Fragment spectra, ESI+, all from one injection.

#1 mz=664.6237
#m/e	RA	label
647.6111	18
646.6117	47	C42H80NO3+ (loss of H2O)
300.2896	29	C18H38NO2+
282.2789	38	C18H36NO+
264.2680	54	C18H34N+
109.1012	20	C8H13+
97.1013	19	C7H13+
95.0860	33	C7H11+
93.0701	20	C7H9+
83.0859	21	C6H11+
81.0703	49	C6H9+
79.0547	23	C6H7+
71.0861	44	C5H11+
69.0706	32	C5H9+
67.0549	54	C5H7+
60.0451	100	C2H6NO+
57.0706	50	C4H9+
55.0549	23	C4H7+
ID: Probably Cer 42:2;O3, C42H81NO4, as [M+H]+. Confidence 0.70. Observed at 270 s.

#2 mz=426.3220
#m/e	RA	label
373.2734	69	C24H37O3+ (loss of 2 H2O + NH3)
356.2656	29
355.2626	100	C24H35O2+ (loss of H9NO3)
159.1165	30	C12H15+
147.1172	29	C11H15+
145.1012	34	C11H13+
133.1013	39	C10H13+
121.1013	38	C9H13+
119.0857	41	C9H11+
109.1015	32	C8H13+
107.0857	45	C8H11+
105.0702	36	C8H9+
95.0859	64	C7H11+
93.0703	39	C7H9+
85.0288	25	C4H5O2+
84.0813	34
81.0704	50	C6H9+
67.0548	26	C5H7+
ID: Composition C24H44NO5+; not identified further. Class: Steroids and steroid derivatives. A better scan would help confirm this. Confidence 0.98. Observed at 163 s.

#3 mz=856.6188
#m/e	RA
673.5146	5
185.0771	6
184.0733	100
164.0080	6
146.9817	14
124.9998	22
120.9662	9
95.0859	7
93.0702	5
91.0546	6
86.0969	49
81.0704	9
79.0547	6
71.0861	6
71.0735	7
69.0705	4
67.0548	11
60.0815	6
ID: By mass alone: 95.0859 C7H11+, 93.0702 C7H9+, 91.0546 C7H7+, 86.0969 C5H12N+, 81.0704 C6H9+, 79.0547 C6H7+, 71.0861 C5H11+, 67.0548 C5H7+, 60.0815 C3H10N+. Formula: undetermined. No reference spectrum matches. Observed at 329 s.

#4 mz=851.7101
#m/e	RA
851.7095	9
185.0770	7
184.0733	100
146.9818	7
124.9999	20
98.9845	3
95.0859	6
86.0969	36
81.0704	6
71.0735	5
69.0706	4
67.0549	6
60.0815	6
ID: By mass alone: 95.0859 C7H11+, 86.0969 C5H12N+, 81.0704 C6H9+, 67.0549 C5H7+, 60.0815 C3H10N+. Formula: undetermined. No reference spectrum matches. Observed at 314 s.

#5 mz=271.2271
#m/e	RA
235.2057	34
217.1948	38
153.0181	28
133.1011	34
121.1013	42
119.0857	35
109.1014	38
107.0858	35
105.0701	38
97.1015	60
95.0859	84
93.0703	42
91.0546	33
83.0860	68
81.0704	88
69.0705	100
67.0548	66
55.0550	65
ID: Neutral losses: 2 H2O to 235.2057, 3 H2O to 217.1948. By mass alone: 109.1014 C8H13+, 97.1015 C7H13+, 95.0859 C7H11+, 83.0860 C6H11+, 81.0704 C6H9+, 69.0705 C5H9+, 67.0548 C5H7+, 55.0550 C4H7+. Formula: undetermined. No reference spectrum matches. Observed at 159 s.

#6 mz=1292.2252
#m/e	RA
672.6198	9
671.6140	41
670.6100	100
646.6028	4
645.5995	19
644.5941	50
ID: Best ion formula, uncertain: C84H159N2O6+. This ion alone may not settle the call. Much of the strong signal is not assigned to this ion. Observed at 318 s.

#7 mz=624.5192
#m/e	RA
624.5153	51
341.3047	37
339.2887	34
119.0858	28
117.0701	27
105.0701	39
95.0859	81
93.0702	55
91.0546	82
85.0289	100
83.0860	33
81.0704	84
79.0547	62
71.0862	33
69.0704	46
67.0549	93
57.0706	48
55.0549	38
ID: Tentative formulas, best first: C37H70NO6+ (100% of fragment height). Under C37H70NO6+: peaks explained: 341.3047 C21H41O3+, 339.2887 C21H39O3+, 119.0858 C9H11+, 117.0701 C9H9+, 105.0701 C8H9+, 95.0859 C7H11+, 93.0702 C7H9+, 91.0546 C7H7+, 85.0289 C4H5O2+, 83.0860 C6H11+, 81.0704 C6H9+, 79.0547 C6H7+, 71.0862 C5H11+, 69.0704 C5H9+, 67.0549 C5H7+, 57.0706 C4H9+, 55.0549 C4H7+. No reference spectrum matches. Observed at 234 s.

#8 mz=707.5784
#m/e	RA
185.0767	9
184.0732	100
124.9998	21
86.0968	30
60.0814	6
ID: Probably PC O-31:0, C39H80NO7P, as [M+H]+. What was isolated is the M+1 isotope of that ion. Confidence 0.74. Observed at 277 s.

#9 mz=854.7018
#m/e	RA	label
795.6135	3
794.6066	3
185.0770	8
184.0733	100	C5H15NO4P+
164.0079	3
146.9817	10
124.9999	20	C2H6O4P+
120.9662	4
104.1073	3
98.9845	3
95.0858	5	C7H11+
86.0968	44	C5H12N+
81.0703	5	C6H9+
71.0860	4	C5H11+
71.0735	7
69.0705	3
67.0548	6	C5H7+
60.0815	6	C3H10N+
ID: Ion C50H97NO7P+, likely [M+H]+ of C50H96NO7P; structure open. Confidence 0.83. Observed at 328 s.

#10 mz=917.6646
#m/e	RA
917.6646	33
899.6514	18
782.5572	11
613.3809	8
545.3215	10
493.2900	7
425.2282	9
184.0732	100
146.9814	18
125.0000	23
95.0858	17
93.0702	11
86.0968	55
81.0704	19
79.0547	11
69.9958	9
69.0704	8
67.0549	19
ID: By mass alone: 95.0858 C7H11+, 93.0702 C7H9+, 86.0968 C5H12N+, 81.0704 C6H9+, 79.0547 C6H7+, 69.0704 C5H9+, 67.0549 C5H7+. Formula: undetermined. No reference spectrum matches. Observed at 326 s.

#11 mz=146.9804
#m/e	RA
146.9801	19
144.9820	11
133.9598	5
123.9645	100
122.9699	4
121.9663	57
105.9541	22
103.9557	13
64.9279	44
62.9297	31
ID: Reads as inorganic or metal-containing ion. Confidence 0.80. Observed at 250 s.

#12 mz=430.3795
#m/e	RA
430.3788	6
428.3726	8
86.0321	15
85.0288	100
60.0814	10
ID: By mass alone: 85.0288 C4H5O2+, 60.0814 C3H10N+. Commonly read as 85.0288 (the acylcarnitine marker), though other structures fit. Formula: undetermined. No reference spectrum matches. Observed at 188 s.

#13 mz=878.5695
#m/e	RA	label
185.0768	4
184.0732	100	C5H15NO4P+
146.9816	3
124.9998	23	C2H6O4P+
98.9845	4	H4O4P+
86.0968	36	C5H12N+
71.0735	5
ID: Probably PC 44:12, C52H80NO8P, as [M+H]+. Confidence 0.87. Observed at 217 s.

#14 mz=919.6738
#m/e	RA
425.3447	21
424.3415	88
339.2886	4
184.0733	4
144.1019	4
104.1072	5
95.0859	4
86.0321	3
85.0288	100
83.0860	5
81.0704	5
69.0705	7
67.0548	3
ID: By mass alone: 85.0288 C4H5O2+, 69.0705 C5H9+. Formula: undetermined. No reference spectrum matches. Observed at 177 s.

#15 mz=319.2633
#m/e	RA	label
319.2619	100	precursor
304.1722	22
269.2252	17
133.1010	19	C10H13+ (loss of C11H22O2)
121.1011	39	C9H13+ (loss of C12H22O2)
119.0858	15	C9H11+
109.1016	17	C8H13+
105.0703	21	C8H9+
95.0858	71	C7H11+
93.0702	57	C7H9+
91.0548	91	C7H7+
81.0704	81	C6H9+
79.0548	47	C6H7+
71.0850	18	C5H11+
69.0703	17	C5H9+
67.0550	60	C5H7+
60.0451	16
58.0659	16
ID: A weak lead: FA 20:3;O methyl ester, C21H36O3, [M+H-H2O]+. Confidence 0.68. Observed at 293 s.

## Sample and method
Species: Mus musculus
Mass spectrometer: Q Exactive Plus
Material: large intestine tissue
Health: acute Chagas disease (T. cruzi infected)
Treatment: carnitine
Intestine segment position: A
Time: 10 days of treatment
Study: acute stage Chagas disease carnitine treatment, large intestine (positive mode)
